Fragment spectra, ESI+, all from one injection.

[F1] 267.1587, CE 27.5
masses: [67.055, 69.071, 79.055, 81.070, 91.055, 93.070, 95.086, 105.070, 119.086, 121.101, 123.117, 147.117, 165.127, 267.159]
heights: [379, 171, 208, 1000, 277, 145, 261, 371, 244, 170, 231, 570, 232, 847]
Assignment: Mass differences fit C6H10O4 to 121.101. By mass alone: 165.127 C11H17O+, 147.117 C11H15+, 123.117 C9H15+, 121.101 C9H13+, 119.086 C9H11+, 105.070 C8H9+, 95.086 C7H11+, 93.070 C7H9+, 91.055 C7H7+, 81.070 C6H9+, 79.055 C6H7+.

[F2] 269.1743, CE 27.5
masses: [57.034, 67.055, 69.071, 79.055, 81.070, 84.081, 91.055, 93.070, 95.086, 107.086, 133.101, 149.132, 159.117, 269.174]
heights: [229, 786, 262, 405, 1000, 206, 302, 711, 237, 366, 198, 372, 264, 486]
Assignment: By mass alone: 149.132 C11H17+, 133.101 C10H13+, 107.086 C8H11+, 95.086 C7H11+, 93.070 C7H9+, 91.055 C7H7+, 84.081 C5H10N+, 81.070 C6H9+, 79.055 C6H7+.

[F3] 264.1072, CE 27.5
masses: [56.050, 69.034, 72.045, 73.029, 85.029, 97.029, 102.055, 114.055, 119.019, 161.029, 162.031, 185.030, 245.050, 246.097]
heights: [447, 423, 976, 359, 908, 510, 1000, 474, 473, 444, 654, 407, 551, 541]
label: ["C3H6N+", "C4H5O+", "C3H6NO+", "C3H5O2+", "C4H5O2+", "C5H5O2+", "C4H8NO2+", "C5H8NO2+", null, null, "C9H6O3+•", null, null, "C10H16NO6+ (H2O lost)"]
Assignment: Tentative composition C10H18NO7+. Confidence 0.81.

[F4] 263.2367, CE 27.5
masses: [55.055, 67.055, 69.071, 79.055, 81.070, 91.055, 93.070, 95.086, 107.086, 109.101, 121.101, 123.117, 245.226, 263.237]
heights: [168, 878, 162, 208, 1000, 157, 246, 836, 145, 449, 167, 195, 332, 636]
label: ["C4H7+", "C5H7+", "C5H9+", "C6H7+", "C6H9+", "C7H7+", "C7H9+", "C7H11+", "C8H11+", "C8H13+", "C9H13+", "C9H15+", "C18H29+ (H2O lost)", "C18H31O+ (precursor)"]
Assignment: Ion formula C18H31O+; adduct and structure open. Likely class: Fatty Acyls. Confidence 1.00.

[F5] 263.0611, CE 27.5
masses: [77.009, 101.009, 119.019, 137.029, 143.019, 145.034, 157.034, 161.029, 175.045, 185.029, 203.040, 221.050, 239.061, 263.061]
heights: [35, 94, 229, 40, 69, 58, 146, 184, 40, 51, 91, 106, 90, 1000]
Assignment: Mass differences fit C2H2O to 221.050, C2H4O2 to 203.040, C6H10O5 to 101.009.

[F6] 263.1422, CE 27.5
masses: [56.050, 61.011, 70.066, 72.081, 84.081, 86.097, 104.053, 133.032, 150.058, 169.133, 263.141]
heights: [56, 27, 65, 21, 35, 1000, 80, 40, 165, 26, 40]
label: ["C3H6N+", null, "C4H8N+", null, null, "C5H12N+", "C4H10NS+", "C5H9O2S+", "C5H12NO2S+", null, "C11H23N2O3S+ (precursor)"]
Assignment: Likely formula C11H22N2O3S ([M+H]+, ion C11H23N2O3S+). Likely class: Carboxylic acids and derivatives. Confidence 0.94.
Ranked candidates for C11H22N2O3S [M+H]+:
Leu-met, CSCCC(NC(=O)C(N)CC(C)C)C(=O)O, p=0.17
H-Ile-Met-OH, CCC(C)C(N)C(=O)NC(CCSC)C(=O)O, p=0.07
something else, p=0.76

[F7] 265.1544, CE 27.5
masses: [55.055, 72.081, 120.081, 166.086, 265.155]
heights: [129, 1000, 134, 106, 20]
label: ["C4H7+", "C4H10N+", "C8H10N+", "C9H12NO2+ (C5H9NO lost)", "C14H21N2O3+ (precursor)"]
Assignment: Likely Valylphenylalanine, CC(C)C(N)C(=O)NC(Cc1ccccc1)C(=O)O or a close isomer (C14H20N2O3, [M+H]+). Likely class: Carboxylic acids and derivatives. Confidence 0.77.
Ranked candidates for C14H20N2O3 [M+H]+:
Valylphenylalanine, CC(C)C(N)C(=O)NC(Cc1ccccc1)C(=O)O, p=0.77
something else, p=0.23

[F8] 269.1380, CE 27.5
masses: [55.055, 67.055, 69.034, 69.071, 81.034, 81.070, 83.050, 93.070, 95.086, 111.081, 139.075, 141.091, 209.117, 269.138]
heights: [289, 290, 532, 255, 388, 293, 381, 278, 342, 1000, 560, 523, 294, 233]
label: ["C4H7+", "C5H7+", "C4H5O+", "C5H9+", "C5H5O+", "C6H9+", "C5H7O+", "C7H9+", "C7H11+", "C7H11O+", "C8H11O2+", "C8H13O2+", "C12H17O3+ (C2H4O2 lost)", "C14H21O5+ (precursor)"]
Assignment: Likely formula C14H20O5 ([M+H]+, ion C14H21O5+). Confidence 0.82.

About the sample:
Study organism: Polygonatum cyrtonema
Acquired on: Q Exactive
Title: Reference metabolome of Polygonatum cyrtonema, several tissues, redundant spectra removed
